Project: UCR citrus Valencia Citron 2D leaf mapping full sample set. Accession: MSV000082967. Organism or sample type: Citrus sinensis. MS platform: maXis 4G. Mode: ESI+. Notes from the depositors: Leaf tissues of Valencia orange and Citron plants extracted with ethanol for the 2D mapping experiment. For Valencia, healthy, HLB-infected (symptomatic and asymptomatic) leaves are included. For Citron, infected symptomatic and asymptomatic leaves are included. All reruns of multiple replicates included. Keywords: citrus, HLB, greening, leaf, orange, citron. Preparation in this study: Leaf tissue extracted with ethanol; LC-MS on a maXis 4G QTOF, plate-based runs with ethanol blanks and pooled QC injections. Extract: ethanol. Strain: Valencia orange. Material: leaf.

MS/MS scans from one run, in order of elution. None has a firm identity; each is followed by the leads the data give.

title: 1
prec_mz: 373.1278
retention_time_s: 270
[373.127, 100.0] (C20H21O7+ precursor)
[364.260, 1.5]
[359.094, 1.4]
[358.106, 2.8]
[357.093, 3.7] (C19H17O7+ loss of CH4)
[354.934, 1.1]
[344.082, 6.3]
[343.081, 24.3] (C18H15O7+ loss of C2H6)
[342.065, 2.4]
[337.101, 1.3]
[328.046, 1.2]
[314.011, 1.0]
[310.846, 1.0]
[309.875, 1.0]
[300.100, 1.4]
[299.053, 1.0] (C16H11O6+ loss of C4H10O)
[296.058, 1.5]
[288.025, 1.0]
[267.985, 1.3]
[255.942, 1.1]
[252.917, 1.0]
[242.067, 1.5]
[223.179, 1.0]
[209.018, 1.3]
[177.054, 1.2] (C10H9O3+ loss of C10H12O4)
[153.015, 1.9]
[147.059, 1.6]
Assignment: Ion C20H21O7+, likely [M+H]+ of C20H20O7; structure open.

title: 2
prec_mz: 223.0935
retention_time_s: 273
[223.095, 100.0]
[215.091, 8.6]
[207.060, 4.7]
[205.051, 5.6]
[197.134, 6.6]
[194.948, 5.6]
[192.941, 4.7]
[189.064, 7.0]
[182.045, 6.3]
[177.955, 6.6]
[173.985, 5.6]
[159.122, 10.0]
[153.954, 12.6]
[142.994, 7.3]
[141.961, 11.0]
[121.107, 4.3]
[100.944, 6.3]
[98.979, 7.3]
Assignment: Tentative composition C10H16NaO4+. Another ion of the same compound would help confirm this.

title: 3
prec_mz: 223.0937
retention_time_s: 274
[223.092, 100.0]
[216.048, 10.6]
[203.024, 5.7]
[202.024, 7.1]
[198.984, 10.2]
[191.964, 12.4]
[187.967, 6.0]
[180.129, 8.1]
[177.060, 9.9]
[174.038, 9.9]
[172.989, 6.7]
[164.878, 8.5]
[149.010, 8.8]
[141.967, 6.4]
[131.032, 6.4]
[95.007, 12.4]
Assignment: Composition C10H16NaO4+; not identified further. Another ion of the same compound would help confirm this.

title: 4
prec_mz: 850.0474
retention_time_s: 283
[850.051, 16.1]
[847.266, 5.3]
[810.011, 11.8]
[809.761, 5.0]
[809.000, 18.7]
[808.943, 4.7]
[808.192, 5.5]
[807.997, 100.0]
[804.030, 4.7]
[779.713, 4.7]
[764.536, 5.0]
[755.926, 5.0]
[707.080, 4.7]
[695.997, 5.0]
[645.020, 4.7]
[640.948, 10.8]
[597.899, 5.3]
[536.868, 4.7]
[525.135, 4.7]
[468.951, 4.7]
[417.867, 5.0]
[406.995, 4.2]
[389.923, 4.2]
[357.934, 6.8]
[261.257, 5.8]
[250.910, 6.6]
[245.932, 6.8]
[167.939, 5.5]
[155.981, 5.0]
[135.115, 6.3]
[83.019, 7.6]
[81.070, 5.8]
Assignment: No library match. No formula scored well. Mass differences fit C3H6 to 807.997.

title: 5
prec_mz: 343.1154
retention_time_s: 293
[343.118, 97.1] (C19H19O6+ precursor)
[328.095, 16.4]
[314.072, 7.9]
[313.071, 100.0] (C17H13O6+ loss of C2H6)
[285.068, 8.9]
[284.927, 4.2]
[257.079, 4.7] (C15H13O4+ loss of C4H6O2)
[245.967, 5.8]
[239.094, 5.0]
[181.010, 4.2]
[149.986, 4.1]
Assignment: Ion C19H19O6+, likely [M+H]+ of C19H18O6; structure open. A better scan would help confirm this.

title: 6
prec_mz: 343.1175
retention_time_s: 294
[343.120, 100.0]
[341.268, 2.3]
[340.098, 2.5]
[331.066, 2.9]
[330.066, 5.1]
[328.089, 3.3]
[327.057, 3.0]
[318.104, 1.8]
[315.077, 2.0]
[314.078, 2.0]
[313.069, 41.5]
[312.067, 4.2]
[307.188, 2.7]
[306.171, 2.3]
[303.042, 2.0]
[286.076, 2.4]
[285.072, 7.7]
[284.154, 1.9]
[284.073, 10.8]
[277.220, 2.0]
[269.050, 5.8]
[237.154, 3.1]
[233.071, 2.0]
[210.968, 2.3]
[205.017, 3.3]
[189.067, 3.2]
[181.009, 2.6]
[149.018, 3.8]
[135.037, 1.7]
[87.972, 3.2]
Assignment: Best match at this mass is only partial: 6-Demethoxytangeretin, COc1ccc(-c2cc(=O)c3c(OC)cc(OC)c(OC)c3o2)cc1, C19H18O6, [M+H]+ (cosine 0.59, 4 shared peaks). No formula scored well.

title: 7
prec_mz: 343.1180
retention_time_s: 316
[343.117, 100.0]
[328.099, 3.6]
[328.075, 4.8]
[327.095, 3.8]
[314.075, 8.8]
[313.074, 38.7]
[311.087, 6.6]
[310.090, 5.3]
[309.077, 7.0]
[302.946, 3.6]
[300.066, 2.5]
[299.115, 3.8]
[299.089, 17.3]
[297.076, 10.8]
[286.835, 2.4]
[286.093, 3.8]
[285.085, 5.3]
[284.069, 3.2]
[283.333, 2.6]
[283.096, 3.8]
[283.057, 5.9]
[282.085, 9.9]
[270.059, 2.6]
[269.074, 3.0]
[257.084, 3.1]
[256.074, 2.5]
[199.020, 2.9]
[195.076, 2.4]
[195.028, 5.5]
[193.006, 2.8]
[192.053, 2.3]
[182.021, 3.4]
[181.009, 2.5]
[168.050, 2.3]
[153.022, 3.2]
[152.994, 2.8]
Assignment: Ion C19H19O6+, likely [M+H]+ of C19H18O6; structure open.

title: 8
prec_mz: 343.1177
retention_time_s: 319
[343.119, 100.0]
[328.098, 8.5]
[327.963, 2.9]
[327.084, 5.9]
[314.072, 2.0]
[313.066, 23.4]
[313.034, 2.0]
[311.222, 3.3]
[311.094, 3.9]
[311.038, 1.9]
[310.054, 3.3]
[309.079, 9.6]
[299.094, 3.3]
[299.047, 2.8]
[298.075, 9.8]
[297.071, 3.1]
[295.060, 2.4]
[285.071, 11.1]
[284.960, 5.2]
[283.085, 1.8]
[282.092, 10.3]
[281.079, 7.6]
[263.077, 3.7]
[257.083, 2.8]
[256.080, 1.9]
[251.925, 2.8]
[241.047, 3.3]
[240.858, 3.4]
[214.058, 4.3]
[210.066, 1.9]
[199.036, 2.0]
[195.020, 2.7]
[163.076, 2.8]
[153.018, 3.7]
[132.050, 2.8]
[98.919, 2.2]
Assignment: Ion C19H19O6+, likely [M+H]+ of C19H18O6; structure open.
